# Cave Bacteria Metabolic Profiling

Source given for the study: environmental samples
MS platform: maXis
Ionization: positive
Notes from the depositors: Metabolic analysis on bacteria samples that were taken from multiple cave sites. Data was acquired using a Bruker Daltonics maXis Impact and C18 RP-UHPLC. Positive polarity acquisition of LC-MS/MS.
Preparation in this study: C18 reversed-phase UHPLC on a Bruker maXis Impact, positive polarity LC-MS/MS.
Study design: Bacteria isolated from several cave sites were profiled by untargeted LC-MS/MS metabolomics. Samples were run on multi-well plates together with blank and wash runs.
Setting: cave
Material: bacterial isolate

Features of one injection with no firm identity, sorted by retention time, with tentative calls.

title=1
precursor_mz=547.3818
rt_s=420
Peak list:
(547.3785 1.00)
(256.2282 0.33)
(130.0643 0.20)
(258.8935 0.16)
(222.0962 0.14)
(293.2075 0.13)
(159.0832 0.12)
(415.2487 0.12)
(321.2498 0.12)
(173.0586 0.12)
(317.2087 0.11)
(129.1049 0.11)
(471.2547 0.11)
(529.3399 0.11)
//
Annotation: Ion formula probably C27H56NaO9+. Another ion of the same compound would help confirm this.

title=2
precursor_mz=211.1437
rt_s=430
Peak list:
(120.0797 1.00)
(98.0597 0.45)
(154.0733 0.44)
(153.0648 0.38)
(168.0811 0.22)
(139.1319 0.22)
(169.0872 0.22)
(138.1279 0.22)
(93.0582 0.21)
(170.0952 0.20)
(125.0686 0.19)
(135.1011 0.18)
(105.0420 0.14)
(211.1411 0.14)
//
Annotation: Ion formula probably C11H19N2O2+. (p = 0.87).
Peaks: m/z 98.0597 C5H8NO+ (loss of C6H11NO) | m/z 120.0797 C8H10N+ (loss of C3H9NO2) | m/z 138.1279 C9H16N+ (loss of C2H3NO2) | m/z 153.0648 C7H9N2O2+ (loss of C4H10)
Possible structures for C11H18N2O2 [M+H]+ (probability): Cyclo(proline-leucine), CC(C)CC1NC(=O)C2CCCN2C1=O (0.10) | none of these (0.90)

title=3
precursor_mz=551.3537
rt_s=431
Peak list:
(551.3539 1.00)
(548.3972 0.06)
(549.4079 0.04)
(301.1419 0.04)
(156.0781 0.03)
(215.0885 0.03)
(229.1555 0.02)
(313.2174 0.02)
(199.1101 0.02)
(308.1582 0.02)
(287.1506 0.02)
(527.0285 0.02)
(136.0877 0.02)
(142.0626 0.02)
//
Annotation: Ion formula probably C29H52NaO8+. Another ion of the same compound would help confirm this.

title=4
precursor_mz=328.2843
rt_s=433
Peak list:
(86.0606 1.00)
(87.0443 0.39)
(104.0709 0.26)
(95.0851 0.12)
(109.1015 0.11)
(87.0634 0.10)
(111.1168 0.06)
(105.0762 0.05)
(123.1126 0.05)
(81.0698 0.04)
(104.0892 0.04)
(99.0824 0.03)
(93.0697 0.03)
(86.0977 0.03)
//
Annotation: Likely Margaroylglycine, CCCCCCCCCCCCCCCCC(=O)NCC(=O)O or a close isomer (C19H37NO3, [M+H]+). Class: Fatty Acyls. (p = 0.80).
Peaks: m/z 81.0698 C6H9+ | m/z 86.0606 C4H8NO+ | m/z 87.0443 C4H7O2+ | m/z 95.0851 C7H11+ | m/z 104.0709 C4H10NO2+ | m/z 109.1015 C8H13+ | m/z 111.1168 C8H15+

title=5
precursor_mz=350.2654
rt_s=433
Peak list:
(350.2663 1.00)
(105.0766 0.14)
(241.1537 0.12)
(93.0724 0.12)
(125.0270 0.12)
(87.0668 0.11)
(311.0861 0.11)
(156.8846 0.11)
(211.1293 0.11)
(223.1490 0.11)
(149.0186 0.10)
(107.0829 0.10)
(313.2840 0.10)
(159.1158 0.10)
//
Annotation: Ion formula C19H37NNaO3+; adduct and structure open. Another ion of the same compound would help confirm this.

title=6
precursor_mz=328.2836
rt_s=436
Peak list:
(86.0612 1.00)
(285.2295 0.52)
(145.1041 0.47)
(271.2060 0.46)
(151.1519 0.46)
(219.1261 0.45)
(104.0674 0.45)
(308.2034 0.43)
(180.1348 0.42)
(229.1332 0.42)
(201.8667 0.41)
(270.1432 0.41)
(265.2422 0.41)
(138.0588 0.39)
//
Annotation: Ion formula probably C19H38NO3+.

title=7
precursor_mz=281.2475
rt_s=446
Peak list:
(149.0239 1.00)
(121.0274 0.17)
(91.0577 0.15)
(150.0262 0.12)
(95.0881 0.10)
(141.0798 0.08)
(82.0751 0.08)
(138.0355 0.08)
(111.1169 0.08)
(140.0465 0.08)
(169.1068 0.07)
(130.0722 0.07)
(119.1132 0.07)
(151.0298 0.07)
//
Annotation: Ion formula probably C18H33O2+. This scan alone may not settle the call. Much of the strong signal is not assigned to this ion.

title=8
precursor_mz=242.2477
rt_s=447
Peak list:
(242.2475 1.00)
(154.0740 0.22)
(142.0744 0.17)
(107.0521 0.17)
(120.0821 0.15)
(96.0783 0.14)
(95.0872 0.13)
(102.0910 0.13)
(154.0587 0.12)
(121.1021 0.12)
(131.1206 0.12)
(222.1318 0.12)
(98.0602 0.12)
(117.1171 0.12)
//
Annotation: Ion formula C15H32NO+; adduct and structure open. This scan alone may not settle the call.

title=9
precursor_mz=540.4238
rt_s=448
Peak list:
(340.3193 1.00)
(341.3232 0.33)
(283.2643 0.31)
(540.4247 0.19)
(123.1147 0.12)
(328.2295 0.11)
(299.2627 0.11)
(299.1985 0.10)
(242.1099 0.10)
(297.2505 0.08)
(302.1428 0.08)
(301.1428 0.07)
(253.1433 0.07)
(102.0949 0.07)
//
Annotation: Ion formula probably C31H58NO6+. This scan alone may not settle the call. (p = 0.80).
Peaks: m/z 253.1433 C14H21O4+ | m/z 283.2643 C18H35O2+ | m/z 340.3193 C21H42NO2+ | m/z 540.4247 C31H58NO6+ (precursor)

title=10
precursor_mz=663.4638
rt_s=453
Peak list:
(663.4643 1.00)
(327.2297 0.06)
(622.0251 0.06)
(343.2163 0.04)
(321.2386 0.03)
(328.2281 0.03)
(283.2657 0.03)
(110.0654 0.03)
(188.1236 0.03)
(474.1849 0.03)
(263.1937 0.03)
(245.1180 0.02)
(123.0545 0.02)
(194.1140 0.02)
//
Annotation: Ion formula probably C33H68NaO11+. Another ion of the same compound would help confirm this.

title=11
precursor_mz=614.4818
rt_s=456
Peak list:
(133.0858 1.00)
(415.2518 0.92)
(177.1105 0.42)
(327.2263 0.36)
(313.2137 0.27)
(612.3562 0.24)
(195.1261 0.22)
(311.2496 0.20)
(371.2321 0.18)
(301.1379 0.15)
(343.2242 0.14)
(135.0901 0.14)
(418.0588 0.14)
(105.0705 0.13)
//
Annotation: Ion formula probably C31H68NO10+. This scan alone may not settle the call. (p = 0.74).
Peaks: m/z 105.0705 C8H9+ | m/z 133.0858 C6H13O3+ | m/z 177.1105 C8H17O4+ | m/z 313.2137 C21H29O2+ | m/z 371.2321 C16H35O9+ | m/z 415.2518 C18H39O10+ (loss of C13H29N)

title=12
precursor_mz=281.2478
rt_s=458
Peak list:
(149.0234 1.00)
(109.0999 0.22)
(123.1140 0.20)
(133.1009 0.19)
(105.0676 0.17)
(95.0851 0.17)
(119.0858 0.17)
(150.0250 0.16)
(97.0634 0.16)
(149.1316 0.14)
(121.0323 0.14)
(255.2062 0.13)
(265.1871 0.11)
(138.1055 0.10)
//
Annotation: Ion formula probably C18H33O2+. Much of the strong signal is not assigned to this ion.

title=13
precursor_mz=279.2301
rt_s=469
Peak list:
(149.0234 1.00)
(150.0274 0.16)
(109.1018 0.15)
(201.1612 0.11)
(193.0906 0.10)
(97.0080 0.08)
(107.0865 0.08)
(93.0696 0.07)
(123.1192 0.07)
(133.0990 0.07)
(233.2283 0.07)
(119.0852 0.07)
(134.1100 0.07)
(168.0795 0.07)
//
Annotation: Ion formula C18H31O2+; adduct and structure open. This scan alone may not settle the call. Much of the strong signal is not assigned to this ion.

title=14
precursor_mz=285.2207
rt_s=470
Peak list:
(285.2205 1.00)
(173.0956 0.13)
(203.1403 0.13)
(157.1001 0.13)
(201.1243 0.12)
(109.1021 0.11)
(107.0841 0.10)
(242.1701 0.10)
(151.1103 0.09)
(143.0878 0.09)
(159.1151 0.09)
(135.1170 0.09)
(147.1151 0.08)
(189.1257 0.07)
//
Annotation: Ion formula probably C20H29O+.

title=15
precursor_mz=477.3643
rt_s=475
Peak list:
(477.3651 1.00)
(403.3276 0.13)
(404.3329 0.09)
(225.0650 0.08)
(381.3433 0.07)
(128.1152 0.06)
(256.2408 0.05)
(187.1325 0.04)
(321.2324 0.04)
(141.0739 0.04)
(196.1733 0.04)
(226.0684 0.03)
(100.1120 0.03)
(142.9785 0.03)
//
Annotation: Small ions: 100.1120 C6H14N+.

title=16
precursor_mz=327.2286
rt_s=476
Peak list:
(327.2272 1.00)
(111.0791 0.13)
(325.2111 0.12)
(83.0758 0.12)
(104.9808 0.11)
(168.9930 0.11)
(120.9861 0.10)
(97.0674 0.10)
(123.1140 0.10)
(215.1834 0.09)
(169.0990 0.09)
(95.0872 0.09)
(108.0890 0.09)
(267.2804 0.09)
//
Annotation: Ion formula C20H32NaO2+; adduct and structure open. Another ion of the same compound would help confirm this.

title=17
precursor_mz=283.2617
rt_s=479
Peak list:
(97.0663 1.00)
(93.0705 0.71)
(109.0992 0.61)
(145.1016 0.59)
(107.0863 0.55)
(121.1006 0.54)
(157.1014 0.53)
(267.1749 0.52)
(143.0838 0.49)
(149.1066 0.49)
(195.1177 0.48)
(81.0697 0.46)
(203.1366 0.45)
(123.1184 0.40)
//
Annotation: Ion formula probably C18H35O2+. Much of the strong signal is not assigned to this ion.

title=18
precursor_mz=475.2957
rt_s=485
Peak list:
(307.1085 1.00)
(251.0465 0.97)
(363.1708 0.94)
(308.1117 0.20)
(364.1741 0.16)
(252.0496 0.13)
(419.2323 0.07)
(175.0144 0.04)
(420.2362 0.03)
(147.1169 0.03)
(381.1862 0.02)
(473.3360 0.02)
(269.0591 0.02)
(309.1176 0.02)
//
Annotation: [M+H]+ of C28H43O4P; best candidate, uncertain: bis(2,4-ditert-butylphenyl) hydrogen phosphate, CC(C)(C)c1ccc(OP(=O)(O)Oc2ccc(C(C)(C)C)cc2C(C)(C)C)c(C(C)(C)C)c1. Class: Organic phosphoric acids and derivatives. (p = 0.56).
Peaks: m/z 307.1085 C16H20O4P+ (loss of C12H24) | m/z 363.1708 C20H28O4P+ (loss of C8H16) | m/z 419.2323 C24H36O4P+ (loss of C4H8)
Possible structures for C28H43O4P [M+H]+ (probability): bis(2,4-ditert-butylphenyl) hydrogen phosphate, CC(C)(C)c1ccc(OP(=O)(O)Oc2ccc(C(C)(C)C)cc2C(C)(C)C)c(C(C)(C)C)c1 (0.56) | none of these (0.44)

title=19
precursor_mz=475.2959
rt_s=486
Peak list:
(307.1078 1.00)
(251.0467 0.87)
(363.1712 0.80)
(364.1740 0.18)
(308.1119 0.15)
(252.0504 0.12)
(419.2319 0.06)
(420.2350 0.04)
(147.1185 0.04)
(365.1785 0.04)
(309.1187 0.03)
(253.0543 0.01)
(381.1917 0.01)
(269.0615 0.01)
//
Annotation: [M+H]+ of C28H43O4P; best candidate, uncertain: bis(2,4-ditert-butylphenyl) hydrogen phosphate, CC(C)(C)c1ccc(OP(=O)(O)Oc2ccc(C(C)(C)C)cc2C(C)(C)C)c(C(C)(C)C)c1. Class: Organic phosphoric acids and derivatives. (p = 0.57).
Peaks: m/z 307.1078 C16H20O4P+ (loss of C12H24) | m/z 363.1712 C20H28O4P+ (loss of C8H16) | m/z 419.2319 C24H36O4P+ (loss of C4H8)
Possible structures for C28H43O4P [M+H]+ (probability): bis(2,4-ditert-butylphenyl) hydrogen phosphate, CC(C)(C)c1ccc(OP(=O)(O)Oc2ccc(C(C)(C)C)cc2C(C)(C)C)c(C(C)(C)C)c1 (0.57) | none of these (0.43)

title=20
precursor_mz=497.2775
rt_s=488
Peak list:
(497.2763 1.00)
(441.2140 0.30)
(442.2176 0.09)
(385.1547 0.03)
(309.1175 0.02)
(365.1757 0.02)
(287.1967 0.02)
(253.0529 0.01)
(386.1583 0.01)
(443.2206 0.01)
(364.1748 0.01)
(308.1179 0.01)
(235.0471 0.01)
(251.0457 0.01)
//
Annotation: [M+Na]+ of C28H43O4P; best candidate, uncertain: bis(2,4-ditert-butylphenyl) hydrogen phosphate, CC(C)(C)c1ccc(OP(=O)(O)Oc2ccc(C(C)(C)C)cc2C(C)(C)C)c(C(C)(C)C)c1. Class: Organic phosphoric acids and derivatives. Another ion of the same compound would help confirm this. (p = 0.54).
Peaks: m/z 385.1547 C20H27NaO4P+ (loss of C8H16) | m/z 441.2140 C24H35NaO4P+ (loss of C4H8) | m/z 497.2763 C28H43NaO4P+ (precursor)

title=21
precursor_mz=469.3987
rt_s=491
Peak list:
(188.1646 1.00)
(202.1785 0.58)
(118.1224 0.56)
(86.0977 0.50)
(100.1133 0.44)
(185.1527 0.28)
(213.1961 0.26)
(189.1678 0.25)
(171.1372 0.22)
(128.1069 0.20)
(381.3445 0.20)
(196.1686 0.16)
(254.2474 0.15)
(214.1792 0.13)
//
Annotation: Ranked ion formulas (unconfirmed): C27H53N2O4+ (89% of fragment height). The first would be C27H52N2O4 as [M+H]+. Under C27H53N2O4+: main product ions: 381.3445 C23H45N2O2+, 254.2474 C16H32NO+, 214.1792 C12H24NO2+, 213.1961 C12H25N2O+, 202.1785 C11H24NO2+, 196.1686 C12H22NO+, 188.1646 C10H22NO2+, 185.1527 C11H21O2+, 171.1372 C10H19O2+, 128.1069 C7H14NO+, 118.1224 C6H16NO+, 100.1133 C6H14N+, 86.0977 C5H12N+.

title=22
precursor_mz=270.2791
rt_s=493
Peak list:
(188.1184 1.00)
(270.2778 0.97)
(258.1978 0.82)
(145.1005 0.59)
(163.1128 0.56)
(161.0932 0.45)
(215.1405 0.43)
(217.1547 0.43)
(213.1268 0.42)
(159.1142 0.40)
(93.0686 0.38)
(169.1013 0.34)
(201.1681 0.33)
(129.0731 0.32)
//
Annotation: Ion formula C17H36NO+; adduct and structure open. This scan alone may not settle the call. Much of the strong signal is not assigned to this ion.

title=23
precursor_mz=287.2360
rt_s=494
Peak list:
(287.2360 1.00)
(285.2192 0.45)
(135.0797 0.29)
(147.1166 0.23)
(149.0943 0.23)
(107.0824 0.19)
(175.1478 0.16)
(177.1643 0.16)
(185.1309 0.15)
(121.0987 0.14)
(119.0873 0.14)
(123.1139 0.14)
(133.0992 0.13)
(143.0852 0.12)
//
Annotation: Ion formula C20H31O+; adduct and structure open. (p = 1.00).
Peaks: m/z 119.0873 C9H11+ (loss of C11H20O) | m/z 135.0797 C9H11O+ (loss of C11H20) | m/z 143.0852 C11H11+ (loss of C9H20O) | m/z 147.1166 C11H15+ (loss of C9H16O) | m/z 175.1478 C13H19+ (loss of C7H12O) | m/z 177.1643 C13H21+ (loss of C7H10O) | m/z 185.1309 C14H17+ (loss of C6H14O) | m/z 287.2360 C20H31O+ (precursor)

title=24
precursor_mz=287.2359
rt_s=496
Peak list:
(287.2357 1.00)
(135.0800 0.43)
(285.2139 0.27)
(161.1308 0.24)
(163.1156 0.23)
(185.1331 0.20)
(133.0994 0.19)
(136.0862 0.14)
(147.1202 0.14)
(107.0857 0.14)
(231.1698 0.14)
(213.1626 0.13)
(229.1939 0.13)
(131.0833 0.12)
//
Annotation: Ion formula C20H31O+; adduct and structure open.

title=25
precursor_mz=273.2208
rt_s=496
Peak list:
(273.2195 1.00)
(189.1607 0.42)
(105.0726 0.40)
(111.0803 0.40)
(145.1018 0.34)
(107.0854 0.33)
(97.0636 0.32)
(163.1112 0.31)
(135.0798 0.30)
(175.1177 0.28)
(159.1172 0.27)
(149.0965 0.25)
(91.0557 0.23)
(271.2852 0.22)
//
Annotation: Ion formula probably C19H29O+. (p = 0.89).
Peaks: m/z 91.0557 C7H7+ (loss of C12H22O) | m/z 97.0636 C6H9O+ (loss of C13H20) | m/z 107.0854 C8H11+ (loss of C11H18O) | m/z 111.0803 C7H11O+ (loss of C12H18) | m/z 135.0798 C9H11O+ (loss of C10H18) | m/z 145.1018 C11H13+ (loss of C8H16O) | m/z 149.0965 C10H13O+ (loss of C9H16) | m/z 159.1172 C12H15+ (loss of C7H14O) | m/z 163.1112 C11H15O+ (loss of C8H14) | m/z 273.2195 C19H29O+ (precursor)

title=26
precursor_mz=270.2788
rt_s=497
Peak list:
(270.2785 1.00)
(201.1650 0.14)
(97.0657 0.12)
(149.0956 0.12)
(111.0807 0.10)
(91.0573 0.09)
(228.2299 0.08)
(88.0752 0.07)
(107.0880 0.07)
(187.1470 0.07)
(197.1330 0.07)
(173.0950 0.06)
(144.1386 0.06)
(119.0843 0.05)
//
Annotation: Ion formula C17H36NO+; adduct and structure open. This scan alone may not settle the call.

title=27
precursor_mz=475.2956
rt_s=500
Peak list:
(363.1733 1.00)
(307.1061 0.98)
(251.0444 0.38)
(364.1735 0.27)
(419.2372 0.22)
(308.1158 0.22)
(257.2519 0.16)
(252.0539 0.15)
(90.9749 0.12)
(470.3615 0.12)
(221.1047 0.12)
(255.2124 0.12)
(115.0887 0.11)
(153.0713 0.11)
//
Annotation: [M+H]+ of C28H43O4P; best candidate, uncertain: bis(2,4-ditert-butylphenyl) hydrogen phosphate, CC(C)(C)c1ccc(OP(=O)(O)Oc2ccc(C(C)(C)C)cc2C(C)(C)C)c(C(C)(C)C)c1. Class: Organic phosphoric acids and derivatives. This scan alone may not settle the call. (p = 0.51).
Peaks: m/z 153.0713 C12H9+ | m/z 251.0444 C12H12O4P+ | m/z 255.2124 C19H27+ | m/z 307.1061 C16H20O4P+ (loss of C12H24) | m/z 363.1733 C20H28O4P+ (loss of C8H16) | m/z 419.2372 C24H36O4P+ (loss of C4H8)
Possible structures for C28H43O4P [M+H]+ (probability): bis(2,4-ditert-butylphenyl) hydrogen phosphate, CC(C)(C)c1ccc(OP(=O)(O)Oc2ccc(C(C)(C)C)cc2C(C)(C)C)c(C(C)(C)C)c1 (0.51) | none of these (0.49)

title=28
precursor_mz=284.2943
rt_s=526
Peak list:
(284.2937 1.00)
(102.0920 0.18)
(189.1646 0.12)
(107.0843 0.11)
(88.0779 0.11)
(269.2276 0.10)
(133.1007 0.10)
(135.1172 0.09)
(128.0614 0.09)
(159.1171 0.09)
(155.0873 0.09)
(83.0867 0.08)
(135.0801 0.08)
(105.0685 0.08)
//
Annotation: Ion formula probably C18H38NO+. This scan alone may not settle the call.

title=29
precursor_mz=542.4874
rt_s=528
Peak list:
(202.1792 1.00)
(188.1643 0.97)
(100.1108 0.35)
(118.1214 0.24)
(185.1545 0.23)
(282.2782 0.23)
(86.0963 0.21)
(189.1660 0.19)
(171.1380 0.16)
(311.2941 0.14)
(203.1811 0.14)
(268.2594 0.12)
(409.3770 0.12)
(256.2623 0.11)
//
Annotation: Small ions: 118.1214 C6H16NO+, 100.1108 C6H14N+, 86.0963 C5H12N+. Ranked ion formulas (unconfirmed): C36H64NO2+ (82% of fragment height).
